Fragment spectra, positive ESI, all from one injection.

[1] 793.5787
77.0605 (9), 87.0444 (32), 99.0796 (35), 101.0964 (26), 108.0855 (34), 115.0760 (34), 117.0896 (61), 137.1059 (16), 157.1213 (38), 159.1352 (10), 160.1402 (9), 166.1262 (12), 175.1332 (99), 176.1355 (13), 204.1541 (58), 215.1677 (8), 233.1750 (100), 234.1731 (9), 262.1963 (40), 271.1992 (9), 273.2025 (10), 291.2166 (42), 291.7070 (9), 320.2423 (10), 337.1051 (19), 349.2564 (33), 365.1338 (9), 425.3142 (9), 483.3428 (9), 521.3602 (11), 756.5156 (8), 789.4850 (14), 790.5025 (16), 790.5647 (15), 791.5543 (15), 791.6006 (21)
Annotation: By mass alone: 115.0760 C6H11O2+, 101.0964 C6H13O+, 87.0444 C4H7O2+, 77.0605 C3H9O2+. Retention 524 s.

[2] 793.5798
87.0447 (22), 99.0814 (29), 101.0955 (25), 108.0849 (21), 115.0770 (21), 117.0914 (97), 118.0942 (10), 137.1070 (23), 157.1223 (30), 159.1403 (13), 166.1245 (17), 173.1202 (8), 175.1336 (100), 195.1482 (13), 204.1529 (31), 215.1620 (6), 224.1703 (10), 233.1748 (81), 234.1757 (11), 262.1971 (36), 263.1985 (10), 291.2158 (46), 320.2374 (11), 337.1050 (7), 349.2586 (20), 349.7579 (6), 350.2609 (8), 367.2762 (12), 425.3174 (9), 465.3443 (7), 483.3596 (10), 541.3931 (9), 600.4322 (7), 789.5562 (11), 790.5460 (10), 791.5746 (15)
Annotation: By mass alone: 137.1070 C8H13N2+, 117.0914 C6H13O2+, 99.0814 C6H11O+, 87.0447 C4H7O2+. Retention 525 s.

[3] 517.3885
117.0921 (2), 147.0772 (2, C8H12NaO+), 151.1494 (2), 159.1011 (2), 159.1159 (3, C12H15+), 161.1288 (2), 163.1202 (2), 176.1458 (2), 189.1244 (2), 195.0912 (2), 195.1379 (4, C12H19O2+), 200.1219 (3), 213.1387 (2), 216.9108 (2), 219.1190 (2), 233.1162 (57), 234.1148 (10), 235.1306 (17, C12H20NaO3+), 243.1714 (2), 259.1208 (2), 261.1404 (3), 304.8481 (2), 308.8567 (2), 312.2744 (2), 344.1870 (2), 372.3465 (3), 427.3582 (2), 469.3228 (3), 512.8862 (2), 514.3885 (3), 515.3232 (11), 515.3600 (25), 515.4156 (3), 517.3851 (100, C30H54NaO5+ (precursor))
Annotation: Tentative composition C30H54NaO5+. This scan alone may not settle the call. Estimated probability 0.76. Retention 525 s.

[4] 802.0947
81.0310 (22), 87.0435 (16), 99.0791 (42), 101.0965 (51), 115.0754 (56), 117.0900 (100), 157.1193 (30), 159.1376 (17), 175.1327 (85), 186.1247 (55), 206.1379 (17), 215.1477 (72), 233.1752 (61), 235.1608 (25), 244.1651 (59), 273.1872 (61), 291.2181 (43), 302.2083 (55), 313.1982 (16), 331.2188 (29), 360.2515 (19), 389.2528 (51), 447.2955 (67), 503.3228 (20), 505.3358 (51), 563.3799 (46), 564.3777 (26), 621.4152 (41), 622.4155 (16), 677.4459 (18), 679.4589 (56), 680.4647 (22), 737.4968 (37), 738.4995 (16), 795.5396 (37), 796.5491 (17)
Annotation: By mass alone: 101.0965 C6H13O+, 87.0435 C4H7O2+. Retention 526 s.

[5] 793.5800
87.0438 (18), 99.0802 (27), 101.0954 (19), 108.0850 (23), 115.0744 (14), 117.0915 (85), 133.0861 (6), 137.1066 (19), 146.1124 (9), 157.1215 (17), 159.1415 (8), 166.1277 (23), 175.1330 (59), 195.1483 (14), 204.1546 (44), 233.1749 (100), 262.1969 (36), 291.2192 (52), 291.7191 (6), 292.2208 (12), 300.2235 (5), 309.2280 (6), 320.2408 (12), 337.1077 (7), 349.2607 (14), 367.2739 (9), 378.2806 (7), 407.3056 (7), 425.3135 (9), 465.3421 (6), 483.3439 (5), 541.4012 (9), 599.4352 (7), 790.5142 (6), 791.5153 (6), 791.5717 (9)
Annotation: By mass alone: 137.1066 C8H13N2+, 133.0861 C6H13O3+, 117.0915 C6H13O2+, 87.0438 C4H7O2+. Retention 526 s.

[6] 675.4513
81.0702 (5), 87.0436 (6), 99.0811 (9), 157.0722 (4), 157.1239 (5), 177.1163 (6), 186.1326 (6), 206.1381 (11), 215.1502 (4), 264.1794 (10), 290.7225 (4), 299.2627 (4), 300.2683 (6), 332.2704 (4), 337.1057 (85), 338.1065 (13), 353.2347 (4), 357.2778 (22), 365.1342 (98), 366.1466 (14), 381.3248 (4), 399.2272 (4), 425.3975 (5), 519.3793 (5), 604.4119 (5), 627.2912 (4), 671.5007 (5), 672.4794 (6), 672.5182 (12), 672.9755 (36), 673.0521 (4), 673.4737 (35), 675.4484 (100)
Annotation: By mass alone: 99.0811 C6H11O+, 87.0436 C4H7O2+, 81.0702 C6H9+. Retention 527 s.

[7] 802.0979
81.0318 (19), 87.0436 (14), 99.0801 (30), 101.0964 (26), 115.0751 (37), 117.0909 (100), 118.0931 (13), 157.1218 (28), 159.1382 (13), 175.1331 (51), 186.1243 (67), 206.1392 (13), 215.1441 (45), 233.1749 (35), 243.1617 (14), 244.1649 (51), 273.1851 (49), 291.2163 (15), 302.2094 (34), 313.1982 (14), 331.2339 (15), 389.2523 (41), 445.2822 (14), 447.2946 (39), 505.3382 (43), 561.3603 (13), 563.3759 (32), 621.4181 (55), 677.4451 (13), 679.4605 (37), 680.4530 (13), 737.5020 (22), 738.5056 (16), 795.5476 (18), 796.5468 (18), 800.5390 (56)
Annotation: By mass alone: 159.1382 C9H19O2+, 101.0964 C6H13O+, 87.0436 C4H7O2+. Retention 528 s.

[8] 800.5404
81.0317 (20), 87.0443 (28, C4H7O2+), 99.0803 (45, C6H11O+), 101.0973 (22), 115.0751 (42, C6H11O2+), 117.0905 (100, C6H13O2+), 157.1232 (45, C9H17O2+), 159.1391 (16), 175.1321 (74, C9H19O3+), 186.1248 (30), 215.1455 (43), 233.1740 (29, C12H25O4+), 244.1667 (62), 273.1878 (33), 291.2156 (38, C15H31O5+), 302.2112 (33, C19H28NO2+), 302.7083 (15), 331.2290 (37), 389.2542 (38, C20H37O7+), 445.2747 (20), 447.2919 (32, C26H42NO3P+•), 503.3166 (14), 505.3356 (45), 506.3379 (19), 561.3613 (16), 563.3748 (40, C32H54NO5P+•), 621.4213 (56), 679.4544 (37, C35H68O10P+ (C8H11N lost)), 737.5090 (26, C42H74O8P+ (CH5NO2 lost)), 738.5026 (15, C41H73NO8P+ (C2H6O2 lost)), 744.8511 (16), 745.1685 (17), 795.5413 (30), 796.5472 (14), 798.0585 (22), 800.5428 (95, C43H79NO10P+ (precursor))
Annotation: Tentative composition C43H79NO10P+. This scan alone may not settle the call. Estimated probability 0.72. Retention 528 s.

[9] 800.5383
81.0291 (9), 87.0420 (22), 99.0805 (24, C6H11O+), 101.0958 (31, C6H13O+), 115.0744 (23, C6H11O2+), 117.0910 (42, C6H13O2+), 157.1019 (11, C12H13+), 157.1224 (15, C9H17O2+), 159.1386 (16, C9H19O2+), 175.1322 (30, C9H19O3+), 185.1158 (11), 186.1253 (17), 215.1463 (19), 233.1736 (35, C12H25O4+), 244.1652 (35), 273.1855 (30, C18H25O2+), 291.2159 (16, C15H31O5+), 302.2124 (9, C19H28NO2+), 302.7083 (14), 331.2112 (10, C17H31O6+), 331.2332 (9), 360.2471 (9), 389.2484 (18, C27H33O2+), 447.2921 (26, C26H42NO3P+•), 505.3419 (17, C30H50O4P+), 561.3658 (9), 563.3832 (24, C33H56O5P+), 619.3957 (9, C32H60O9P+ (C11H19NO lost)), 621.4203 (24), 679.4546 (18, C35H68O10P+ (C8H11N lost)), 737.5052 (12), 795.5522 (17), 796.5774 (10), 798.0641 (12), 798.5733 (28), 800.5414 (100, C43H79NO10P+ (precursor))
Annotation: Tentative composition C43H79NO10P+. This scan alone may not settle the call. Estimated probability 0.70. Retention 529 s.

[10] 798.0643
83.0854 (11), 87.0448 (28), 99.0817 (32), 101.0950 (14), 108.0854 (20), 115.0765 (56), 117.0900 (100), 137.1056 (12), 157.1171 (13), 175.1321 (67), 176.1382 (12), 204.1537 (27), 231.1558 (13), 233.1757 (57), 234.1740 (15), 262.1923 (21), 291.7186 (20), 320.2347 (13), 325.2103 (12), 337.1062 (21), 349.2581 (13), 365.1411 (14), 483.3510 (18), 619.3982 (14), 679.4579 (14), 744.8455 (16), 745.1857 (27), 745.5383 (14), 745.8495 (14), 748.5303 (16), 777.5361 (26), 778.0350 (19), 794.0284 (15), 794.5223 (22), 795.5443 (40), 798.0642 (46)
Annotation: By mass alone: 87.0448 C4H7O2+, 83.0854 C6H11+. Retention 529 s.

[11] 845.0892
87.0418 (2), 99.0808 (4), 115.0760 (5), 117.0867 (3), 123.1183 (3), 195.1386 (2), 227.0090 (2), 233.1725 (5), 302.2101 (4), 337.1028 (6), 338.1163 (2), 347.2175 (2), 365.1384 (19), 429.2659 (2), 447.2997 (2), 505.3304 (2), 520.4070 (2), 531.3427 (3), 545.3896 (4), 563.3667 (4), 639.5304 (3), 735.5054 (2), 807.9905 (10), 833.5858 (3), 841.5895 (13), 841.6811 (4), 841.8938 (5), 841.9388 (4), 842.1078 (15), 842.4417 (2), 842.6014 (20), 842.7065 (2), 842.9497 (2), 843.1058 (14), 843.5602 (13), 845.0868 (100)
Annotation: By mass alone: 115.0760 C6H11O2+, 99.0808 C6H11O+. Retention 531 s.

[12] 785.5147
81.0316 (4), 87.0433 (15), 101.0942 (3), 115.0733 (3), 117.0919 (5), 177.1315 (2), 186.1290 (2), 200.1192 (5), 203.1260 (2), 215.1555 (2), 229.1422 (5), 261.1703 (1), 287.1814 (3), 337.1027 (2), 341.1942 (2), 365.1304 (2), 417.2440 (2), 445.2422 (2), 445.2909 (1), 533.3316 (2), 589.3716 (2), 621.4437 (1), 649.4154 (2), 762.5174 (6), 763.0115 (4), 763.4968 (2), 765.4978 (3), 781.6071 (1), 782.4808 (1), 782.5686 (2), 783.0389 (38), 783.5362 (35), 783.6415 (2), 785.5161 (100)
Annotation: By mass alone: 117.0919 C6H13O2+, 87.0433 C4H7O2+. Retention 531 s.

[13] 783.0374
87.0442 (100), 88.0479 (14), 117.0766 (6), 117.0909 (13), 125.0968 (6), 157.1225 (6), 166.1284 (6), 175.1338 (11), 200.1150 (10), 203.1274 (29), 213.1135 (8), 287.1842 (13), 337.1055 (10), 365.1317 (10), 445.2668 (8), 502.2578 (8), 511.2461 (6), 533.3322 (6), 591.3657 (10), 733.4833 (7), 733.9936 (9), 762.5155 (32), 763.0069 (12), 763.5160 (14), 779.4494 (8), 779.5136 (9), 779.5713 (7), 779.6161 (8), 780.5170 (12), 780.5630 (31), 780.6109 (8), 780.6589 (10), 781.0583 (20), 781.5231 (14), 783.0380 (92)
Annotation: By mass alone: 157.1225 C9H17O2+, 125.0968 C8H13O+, 87.0442 C4H7O2+. Retention 532 s.

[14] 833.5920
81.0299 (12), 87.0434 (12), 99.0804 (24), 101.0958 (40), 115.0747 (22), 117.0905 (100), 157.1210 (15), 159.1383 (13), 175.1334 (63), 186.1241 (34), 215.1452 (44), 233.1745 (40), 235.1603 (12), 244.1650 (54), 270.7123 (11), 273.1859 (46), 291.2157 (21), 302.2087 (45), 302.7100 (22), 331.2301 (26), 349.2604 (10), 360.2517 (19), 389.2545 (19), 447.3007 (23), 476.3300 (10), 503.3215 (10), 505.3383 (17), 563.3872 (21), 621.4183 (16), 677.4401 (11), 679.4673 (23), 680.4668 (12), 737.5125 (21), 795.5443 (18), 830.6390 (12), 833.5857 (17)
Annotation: By mass alone: 159.1383 C9H19O2+, 87.0434 C4H7O2+. Retention 534 s.

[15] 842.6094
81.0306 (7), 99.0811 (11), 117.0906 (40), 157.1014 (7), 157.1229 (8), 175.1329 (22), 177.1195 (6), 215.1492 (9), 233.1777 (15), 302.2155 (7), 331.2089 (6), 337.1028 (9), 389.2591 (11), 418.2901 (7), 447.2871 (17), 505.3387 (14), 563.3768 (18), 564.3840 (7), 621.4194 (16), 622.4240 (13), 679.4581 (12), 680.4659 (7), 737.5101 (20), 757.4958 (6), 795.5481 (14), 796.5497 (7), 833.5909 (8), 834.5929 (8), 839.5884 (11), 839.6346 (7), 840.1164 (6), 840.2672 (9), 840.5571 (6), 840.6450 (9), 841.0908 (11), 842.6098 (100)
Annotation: By mass alone: 157.1229 C9H17O2+, 157.1014 C12H13+, 99.0811 C6H11O+. Retention 534 s.

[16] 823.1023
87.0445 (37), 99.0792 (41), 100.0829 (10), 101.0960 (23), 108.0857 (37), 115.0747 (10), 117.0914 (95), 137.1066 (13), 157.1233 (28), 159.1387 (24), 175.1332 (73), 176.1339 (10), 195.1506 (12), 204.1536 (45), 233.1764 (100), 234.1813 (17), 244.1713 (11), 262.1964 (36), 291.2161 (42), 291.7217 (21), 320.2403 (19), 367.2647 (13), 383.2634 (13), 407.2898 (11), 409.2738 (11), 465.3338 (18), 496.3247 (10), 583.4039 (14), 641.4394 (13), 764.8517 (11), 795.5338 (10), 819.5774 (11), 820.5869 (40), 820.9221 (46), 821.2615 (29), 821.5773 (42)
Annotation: By mass alone: 159.1387 C9H19O2+, 137.1066 C8H13N2+, 117.0914 C6H13O2+, 87.0445 C4H7O2+. Retention 534 s.

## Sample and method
Source: Homo sapiens
Instrument: maXis
Run details: material: feces
Study: Danone fermentation study
Tags: fecal, fermentation, fermented foods
Accession: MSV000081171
